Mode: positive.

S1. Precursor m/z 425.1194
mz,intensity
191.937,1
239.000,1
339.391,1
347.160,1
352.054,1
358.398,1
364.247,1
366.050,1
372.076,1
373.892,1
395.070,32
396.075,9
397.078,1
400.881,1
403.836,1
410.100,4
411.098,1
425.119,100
C21H22NaO8+; most likely C21H22O8 as [M+Na]+. No structure assigned. This scan alone may not settle the call. RT = 5.2 min.
Annotated peaks: 395.070 C19H16NaO8+ loss of C2H6; 425.119 precursor

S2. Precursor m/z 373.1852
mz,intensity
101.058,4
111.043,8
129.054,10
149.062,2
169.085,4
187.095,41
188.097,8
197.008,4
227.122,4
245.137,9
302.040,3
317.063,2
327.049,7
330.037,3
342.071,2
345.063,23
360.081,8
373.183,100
Ion formula probably C18H29O8+. RT = 5.2 min.
Annotated peaks: 101.058 C5H9O2+; 111.043 C6H7O2+; 129.054 C6H9O3+; 169.085 C9H13O3+; 187.095 C9H15O4+ loss of C9H14O4; 197.008 C8H5O6+ loss of C10H24O2; 245.137 C12H21O5+ loss of C6H8O3; 373.183 precursor

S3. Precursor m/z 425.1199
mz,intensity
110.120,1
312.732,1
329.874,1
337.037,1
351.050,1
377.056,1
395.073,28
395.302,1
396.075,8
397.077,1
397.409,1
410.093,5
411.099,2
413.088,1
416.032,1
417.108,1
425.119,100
C21H22NaO8+; most likely C21H22O8 as [M+Na]+. No structure assigned. This scan alone may not settle the call. RT = 5.2 min.
Annotated peaks: 351.050 C17H12NaO7+ loss of C4H10O; 395.073 C19H16NaO8+ loss of C2H6; 425.119 precursor

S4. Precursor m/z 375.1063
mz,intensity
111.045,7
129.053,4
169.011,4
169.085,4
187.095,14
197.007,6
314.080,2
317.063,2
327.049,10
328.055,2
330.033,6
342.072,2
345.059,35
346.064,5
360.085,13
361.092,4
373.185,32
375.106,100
Tentatively Gardenin D, COc1ccc(-c2cc(=O)c3c(O)c(OC)c(OC)c(OC)c3o2)cc1O or a related isomer (C19H18O8, [M+H]+). Likely class: Flavonoids. RT = 5.2 min.
Annotated peaks: 111.045 C6H7O2+; 169.085 C9H13O3+; 197.007 C8H5O6+ loss of C11H14O2; 317.063 C16H13O7+ loss of C3H6O; 327.049 C17H11O7+ loss of C2H8O; 345.059 C17H13O8+ loss of C2H6; 361.092 C18H17O8+ loss of CH2; 375.106 precursor

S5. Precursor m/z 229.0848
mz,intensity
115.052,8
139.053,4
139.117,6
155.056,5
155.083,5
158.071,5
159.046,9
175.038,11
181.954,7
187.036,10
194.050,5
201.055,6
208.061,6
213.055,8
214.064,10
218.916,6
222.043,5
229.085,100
Ion formula probably C14H13O3+. RT = 5.3 min

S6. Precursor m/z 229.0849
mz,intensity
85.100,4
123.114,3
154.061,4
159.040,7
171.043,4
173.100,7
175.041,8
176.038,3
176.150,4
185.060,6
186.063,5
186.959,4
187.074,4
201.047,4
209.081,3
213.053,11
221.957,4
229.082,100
Losses from the precursor: C2H2O to 187.074. RT = 5.3 min

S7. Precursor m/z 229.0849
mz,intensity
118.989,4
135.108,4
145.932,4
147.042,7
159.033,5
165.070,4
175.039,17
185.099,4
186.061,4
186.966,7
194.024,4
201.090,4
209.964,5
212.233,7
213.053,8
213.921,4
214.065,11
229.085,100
Ion formula probably C14H13O3+. RT = 5.3 min

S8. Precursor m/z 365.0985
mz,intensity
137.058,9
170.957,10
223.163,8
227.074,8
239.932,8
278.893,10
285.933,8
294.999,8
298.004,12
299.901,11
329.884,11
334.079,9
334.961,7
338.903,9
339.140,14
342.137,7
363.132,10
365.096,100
Ion formula probably C19H18NaO6+. This scan alone may not settle the call. RT = 5.3 min

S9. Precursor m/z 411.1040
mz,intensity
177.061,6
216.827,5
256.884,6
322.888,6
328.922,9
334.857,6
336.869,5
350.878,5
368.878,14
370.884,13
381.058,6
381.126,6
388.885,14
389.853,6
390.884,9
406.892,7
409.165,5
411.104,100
Ion formula probably C20H20NaO8+. This scan alone may not settle the call. RT = 5.4 min

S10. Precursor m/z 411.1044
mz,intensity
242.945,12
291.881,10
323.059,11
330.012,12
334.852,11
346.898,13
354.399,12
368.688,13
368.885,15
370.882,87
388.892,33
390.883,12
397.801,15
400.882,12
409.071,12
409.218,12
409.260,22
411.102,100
Ion formula probably C20H20NaO8+. This scan alone may not settle the call. Some main peaks are unassigned, so the spectrum may be mixed. RT = 5.4 min

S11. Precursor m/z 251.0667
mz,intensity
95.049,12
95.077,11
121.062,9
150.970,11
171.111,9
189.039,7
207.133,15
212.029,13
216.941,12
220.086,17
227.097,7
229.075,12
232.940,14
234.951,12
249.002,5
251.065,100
Ion formula probably C14H12NaO3+. This scan alone may not settle the call. RT = 5.4 min

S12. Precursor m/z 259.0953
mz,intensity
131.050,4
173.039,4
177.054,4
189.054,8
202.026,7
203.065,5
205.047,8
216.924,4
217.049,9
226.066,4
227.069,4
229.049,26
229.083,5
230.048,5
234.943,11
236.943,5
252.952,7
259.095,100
Ion formula probably C15H15O4+. RT = 5.5 min

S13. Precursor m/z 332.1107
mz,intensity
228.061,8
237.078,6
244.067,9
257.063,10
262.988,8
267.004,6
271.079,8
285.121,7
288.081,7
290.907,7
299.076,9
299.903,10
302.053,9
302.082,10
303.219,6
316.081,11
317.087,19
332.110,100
Ion formula probably C17H18NO6+. This scan alone may not settle the call. RT = 5.5 min

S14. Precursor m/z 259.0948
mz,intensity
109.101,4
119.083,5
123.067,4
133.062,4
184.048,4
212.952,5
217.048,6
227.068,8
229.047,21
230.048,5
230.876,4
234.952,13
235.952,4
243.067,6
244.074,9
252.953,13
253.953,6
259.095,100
Composition C15H15O4+; not identified further. This scan alone may not settle the call. RT = 5.5 min

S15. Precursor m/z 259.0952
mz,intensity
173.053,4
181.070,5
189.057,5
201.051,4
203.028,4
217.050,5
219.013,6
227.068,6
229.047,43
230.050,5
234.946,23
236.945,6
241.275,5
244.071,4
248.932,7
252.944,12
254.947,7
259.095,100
Composition C15H15O4+; not identified further. This scan alone may not settle the call. RT = 5.5 min

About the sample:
Species: Citrus sinensis
MS platform: maXis 4G
Preparation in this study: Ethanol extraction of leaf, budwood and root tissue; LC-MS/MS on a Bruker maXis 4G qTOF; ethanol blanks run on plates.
Genotype: rootstock Cleopatra Mandarin
Disease rating: 3
Extract: ethanol
Material: Roots
Strain: Temple scion
Setting: orchard grove
Project: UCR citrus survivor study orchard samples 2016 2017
